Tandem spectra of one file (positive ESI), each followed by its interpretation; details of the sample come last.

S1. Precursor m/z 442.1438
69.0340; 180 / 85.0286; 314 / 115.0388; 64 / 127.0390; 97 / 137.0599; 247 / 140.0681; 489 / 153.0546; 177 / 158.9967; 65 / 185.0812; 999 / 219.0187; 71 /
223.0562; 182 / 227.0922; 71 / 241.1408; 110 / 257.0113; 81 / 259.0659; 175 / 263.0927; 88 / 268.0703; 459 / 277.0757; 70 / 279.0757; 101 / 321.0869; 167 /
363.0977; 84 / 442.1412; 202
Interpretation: Low-mass fragments fit 115.0388 C5H7O3+, 85.0286 C4H5O2+, 69.0340 C4H5O+. tR 105 s.

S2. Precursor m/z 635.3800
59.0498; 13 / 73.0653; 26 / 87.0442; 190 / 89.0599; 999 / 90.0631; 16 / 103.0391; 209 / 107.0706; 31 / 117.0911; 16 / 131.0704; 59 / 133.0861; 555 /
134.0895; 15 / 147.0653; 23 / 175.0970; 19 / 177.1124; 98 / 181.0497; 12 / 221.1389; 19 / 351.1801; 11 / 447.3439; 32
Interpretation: Ranked ion formulas (unconfirmed): C35H55O10+ 0.74. Under C35H55O10+: main product ions: 131.0704 C6H11O3+, 103.0391 C4H7O3+, 87.0442 C4H7O2+. tR 152 s.

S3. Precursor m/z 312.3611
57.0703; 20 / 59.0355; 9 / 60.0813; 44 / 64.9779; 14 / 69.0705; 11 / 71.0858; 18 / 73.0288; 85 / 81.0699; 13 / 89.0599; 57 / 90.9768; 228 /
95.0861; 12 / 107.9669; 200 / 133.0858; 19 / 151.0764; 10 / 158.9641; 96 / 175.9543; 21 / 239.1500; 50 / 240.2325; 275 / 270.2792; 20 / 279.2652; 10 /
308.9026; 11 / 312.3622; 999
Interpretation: Low-mass fragments fit 89.0599 C4H9O2+, 73.0288 C3H5O2+, 71.0858 C5H11+, 60.0813 C3H10N+, 57.0703 C4H9+. Possible markers: 89.0599 (polyethylene glycol unit). tR 459 s.

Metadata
Sample origin: Homo sapiens
Acquired on: Q Exactive
Study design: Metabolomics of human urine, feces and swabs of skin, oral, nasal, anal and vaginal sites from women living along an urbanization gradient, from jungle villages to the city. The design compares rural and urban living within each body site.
Material: vagina
Method: C18 positive ESI, Q Exactive
Extract: ethanol-water (9:1)
Clinical group: healthy
Project: Amerindians UrbanizationGradient
Tags: feces, urine, skin, urban
